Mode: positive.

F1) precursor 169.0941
**LARGE [over 50%]** 169.0949 [C6H14N2NaO2+ precursor]
**MEDIUM [10 to 50%]** 70.0638 [C4H8N+ (C2H6NNaO2 lost)]
**SMALL [up to 10%]** 72.0444 [C3H6NO+ (C3H8NNaO lost)],95.0864,96.0771 [C4H11NNa+ (C2H3NO2 lost)],98.0595 [C5H8NO+ (CH6NNaO lost)],113.0400,124.0762,125.0690,127.0593,141.0210,141.0991 [C5H14N2NaO+ (CO lost)],141.9923,150.9776,151.0871,152.0697
ID: Best ion formula, uncertain: C6H14N2NaO2+. This ion alone may not settle the call. It comes off at 0.5 min.

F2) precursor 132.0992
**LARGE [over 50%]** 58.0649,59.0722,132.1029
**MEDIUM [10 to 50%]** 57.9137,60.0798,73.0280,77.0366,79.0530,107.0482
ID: Small ions: 60.0798 C3H10N+, 58.0649 C3H8N+. It comes off at 0.3 min.

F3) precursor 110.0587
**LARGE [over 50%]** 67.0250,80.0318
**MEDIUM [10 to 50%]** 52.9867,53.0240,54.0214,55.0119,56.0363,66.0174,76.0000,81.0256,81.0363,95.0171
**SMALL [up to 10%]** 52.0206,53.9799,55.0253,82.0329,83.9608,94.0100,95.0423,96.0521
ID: Best ion formula, uncertain: C6H8NO+. This scan alone may not settle the call. Some main peaks are unassigned, so the spectrum may be mixed. It comes off at 0.4 min.

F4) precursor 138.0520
**LARGE [over 50%]** 54.0348 [C3H4N+ (C2H5NaO2 lost)]
**MEDIUM [10 to 50%]** 50.0141,52.0205,52.0293,53.0352,55.0311,65.0385 [C5H5+ (H4NNaO2 lost)],78.0340 [C5H4N+ (H5NaO2 lost)],80.0487 [C5H6N+ (H3NaO2 lost)],92.0479 [C4H7NNa+ (CH2O2 lost)],94.0659
**SMALL [up to 10%]** 68.0525,79.0418,81.0418
ID: Best ion formula, uncertain: C5H9NNaO2+. This scan alone may not settle the call. It comes off at 0.3 min.

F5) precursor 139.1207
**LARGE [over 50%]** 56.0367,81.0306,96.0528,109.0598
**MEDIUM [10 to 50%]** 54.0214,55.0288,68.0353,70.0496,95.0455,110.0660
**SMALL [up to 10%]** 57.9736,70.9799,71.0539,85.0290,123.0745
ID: Small ions: 55.0288 C2H3N2+. It comes off at 0.6 min.

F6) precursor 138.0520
**LARGE [over 50%]** 53.0369,55.9334,65.0377 [C5H5+ (H4NNaO2 lost)],78.0358,79.0407,92.0489,94.0671
**MEDIUM [10 to 50%]** 50.0135,51.0220,52.0182 [C3H2N+ (C2H7NaO2 lost)],52.0310,53.0255,54.0312 [CH5NNa+ (C4H4O2 lost)],56.9398,58.0636 [C3H8N+ (C2HNaO2 lost)],66.0337 [C4H4N+ (CH5NaO2 lost)],66.0425,67.0542 [C5H7+ (H2NNaO2 lost)],68.0485 [C4H6N+ (CH3NaO2 lost)],81.9354,93.0543
**SMALL [up to 10%]** 74.9173,80.0480,120.9509
ID: Best ion formula, uncertain: C5H9NNaO2+. This scan alone may not settle the call. It comes off at 0.3 min.

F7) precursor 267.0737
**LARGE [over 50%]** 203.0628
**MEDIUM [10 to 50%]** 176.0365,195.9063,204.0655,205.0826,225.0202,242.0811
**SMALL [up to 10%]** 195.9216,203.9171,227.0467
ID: Best ion formula, uncertain: C10H16N2NaO3S+. This scan alone may not settle the call. It comes off at 0.4 min.

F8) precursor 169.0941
**LARGE [over 50%]** 70.0648 [C4H8N+ (C2H6NNaO2 lost)],72.0427 [C3H6NO+ (C3H8NNaO lost)]
**MEDIUM [10 to 50%]** 55.0183 [C3H3O+],56.0477 [C3H6N+],67.0380,71.0687,77.0409,80.0462 [C3H7NNa+ (C3H7NO2 lost)],85.9798,95.0570 [C3H8N2Na+ (C3H6O2 lost)],98.0568 [C3H9NNaO+ (C3H5NO lost)]
**SMALL [up to 10%]** 54.0323,66.0316 [C2H5NNa+],69.0429,71.9509,72.9365,82.0656 [C5H8N+ (CH6NNaO2 lost)],84.0375,116.0459,121.0753
ID: Best ion formula, uncertain: C6H14N2NaO2+. This ion alone may not settle the call. It comes off at 0.5 min.

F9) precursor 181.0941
**LARGE [over 50%]** 70.0525
**MEDIUM [10 to 50%]** 51.0116,55.0432,55.9710,71.0094 [CH4NaO2+],83.0458 [C3H8NaO+ (C4H6N2O lost)],84.0287,85.0243 [C2H6NaO2+ (C5H8N2 lost)],100.0780,109.0639 [C7H9O+ (H5N2NaO lost)],121.0590,123.0267,125.0560 [C5H10NaO2+ (C2H4N2 lost)],137.0911
**SMALL [up to 10%]** 53.0265,56.0356,68.0357,94.0481,98.0467,108.0515,110.0695,112.0608,126.0599,148.0629,156.0491
ID: Best ion formula, uncertain: C7H14N2NaO2+. This ion alone may not settle the call. It comes off at 0.4 min.

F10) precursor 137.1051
**LARGE [over 50%]** 95.0603 [C5H7N2+ (C3H6 lost)]
**MEDIUM [10 to 50%]** 53.0378 [C4H5+ (C4H8N2 lost)],54.0335 [C3H4N+ (C5H9N lost)],55.0397,55.0532 [C4H7+ (C4H6N2 lost)],56.0476,57.0518,68.0492 [C4H6N+ (C4H7N lost)],70.0647 [C4H8N+ (C4H5N lost)],81.0442 [C4H5N2+ (C4H8 lost)],82.0504,94.0644 [C6H8N+ (C2H5N lost)],96.0671,109.0758 [C6H9N2+ (C2H4 lost)],137.1036
**SMALL [up to 10%]** 69.0508,69.0687 [C5H9+ (C3H4N2 lost)],77.0360,84.0652,108.0803 [C7H10N+ (CH3N lost)],110.0940,123.0927 [C7H11N2+ (CH2 lost)]
ID: Likely formula C8H12N2 ([M+H]+, ion C8H13N2+). It comes off at 0.5 min.

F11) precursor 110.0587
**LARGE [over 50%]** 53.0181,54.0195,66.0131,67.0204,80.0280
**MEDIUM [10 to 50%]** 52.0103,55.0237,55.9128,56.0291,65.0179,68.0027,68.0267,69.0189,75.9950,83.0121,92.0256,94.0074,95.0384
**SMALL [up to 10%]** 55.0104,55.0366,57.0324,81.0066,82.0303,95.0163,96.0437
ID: Best ion formula, uncertain: C6H8NO+. This scan alone may not settle the call. Some main peaks are unassigned, so the spectrum may be mixed. It comes off at 0.5 min.

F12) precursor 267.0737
**LARGE [over 50%]** 203.0579,205.0698
**MEDIUM [10 to 50%]** 112.0531,204.0627,204.1004 [C10H15NNaO2+ (HNOS lost)],225.0076
**SMALL [up to 10%]** 115.0671,199.0649,206.0790 [C9H13NNaO3+ (CH3NS lost)],211.0848 [C8H16N2NaOS+ (C2O2 lost)],240.9934
ID: Best ion formula, uncertain: C10H16N2NaO3S+. This scan alone may not settle the call. It comes off at 0.6 min.
Ranked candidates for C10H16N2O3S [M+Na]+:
- Cyclo(L-Pro-OMet), C[S+]([O-])CCC1NC(=O)C2CCCN2C1=O (22%)
- other (78%)

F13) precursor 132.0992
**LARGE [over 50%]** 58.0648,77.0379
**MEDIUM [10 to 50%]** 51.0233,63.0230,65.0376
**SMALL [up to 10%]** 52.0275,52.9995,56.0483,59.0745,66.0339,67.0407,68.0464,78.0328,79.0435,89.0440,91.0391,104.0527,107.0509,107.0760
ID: Small ions: 58.0648 C3H8N+, 56.0483 C3H6N+. It comes off at 0.3 min.

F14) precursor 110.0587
**LARGE [over 50%]** 65.0374 [C5H5+ (CH3NO lost)],67.0404,80.0490 [C5H6N+ (CH2O lost)]
**MEDIUM [10 to 50%]** 53.0373 [C4H5+ (C2H3NO lost)],53.9968 [C2NO+ (C4H8 lost)],54.0331 [C3H4N+ (C3H4O lost)],55.0389,55.0539 [C4H7+ (C2HNO lost)],55.9335,66.0332 [C4H4N+ (C2H4O lost)],76.0176,77.0205,81.0580,94.0263,95.0364
**SMALL [up to 10%]** 51.0201,52.0155,56.0194,56.0489 [C3H6N+ (C3H2O lost)],68.0477 [C4H6N+ (C2H2O lost)],96.0395
ID: Composition C6H8NO+; not identified further. This scan alone may not settle the call. It comes off at 0.4 min.

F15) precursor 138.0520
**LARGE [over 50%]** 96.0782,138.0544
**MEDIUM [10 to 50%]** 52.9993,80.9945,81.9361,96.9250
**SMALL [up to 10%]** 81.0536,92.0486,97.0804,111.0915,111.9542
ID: Best ion formula, uncertain: C7H8NO2+. Some main peaks are unassigned, so the spectrum may be mixed. It comes off at 0.3 min.

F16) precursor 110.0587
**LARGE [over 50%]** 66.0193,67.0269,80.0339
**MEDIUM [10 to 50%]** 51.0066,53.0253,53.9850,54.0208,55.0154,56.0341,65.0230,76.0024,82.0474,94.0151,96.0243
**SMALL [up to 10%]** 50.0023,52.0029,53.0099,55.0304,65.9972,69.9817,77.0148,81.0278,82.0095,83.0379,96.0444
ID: Best ion formula, uncertain: C6H8NO+. This scan alone may not settle the call. Some main peaks are unassigned, so the spectrum may be mixed. It comes off at 0.4 min.

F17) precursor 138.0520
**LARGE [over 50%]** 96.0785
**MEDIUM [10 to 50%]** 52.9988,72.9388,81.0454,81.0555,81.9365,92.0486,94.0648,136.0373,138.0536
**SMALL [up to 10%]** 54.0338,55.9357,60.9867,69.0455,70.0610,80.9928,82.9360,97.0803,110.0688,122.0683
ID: Best ion formula, uncertain: C5H9NNaO2+. This scan alone may not settle the call. Some main peaks are unassigned, so the spectrum may be mixed. It comes off at 0.3 min.

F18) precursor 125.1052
**LARGE [over 50%]** 56.0498 [C3H6N+ (C4H7N lost)],81.0436 [C4H5N2+ (C3H8 lost)],82.0517,109.0758 [C6H9N2+ (CH4 lost)]
**MEDIUM [10 to 50%]** 54.0326 [C3H4N+ (C4H9N lost)],55.0404,70.0658 [C4H8N+ (C3H5N lost)],83.0582,84.0605,95.0581
**SMALL [up to 10%]** 80.0473,110.0433
ID: Best ion formula, uncertain: C7H13N2+. It comes off at 0.5 min.

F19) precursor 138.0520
**LARGE [over 50%]** 55.9341,65.0386 [C5H5+ (H4NNaO2 lost)],78.0334 [C5H4N+ (H5NaO2 lost)]
**MEDIUM [10 to 50%]** 51.0233 [C4H3+ (CH6NNaO2 lost)],52.0310,52.9456,53.0397 [C4H5+ (CH4NNaO2 lost)],56.9658,66.0325,66.0448,69.9352,79.0399,81.9369,82.9373,92.0486,93.0565,94.0665,95.0646
**SMALL [up to 10%]** 67.0404,67.9325,80.0506 [C5H6N+ (H3NaO2 lost)],122.9402
ID: Best ion formula, uncertain: C5H9NNaO2+. This scan alone may not settle the call. It comes off at 0.3 min.

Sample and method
Sample origin: Antarctic bacteria
MS platform: Agilent QTOF
Medium: YES
Treatment: sodium nitroprusside (SNP)
Title: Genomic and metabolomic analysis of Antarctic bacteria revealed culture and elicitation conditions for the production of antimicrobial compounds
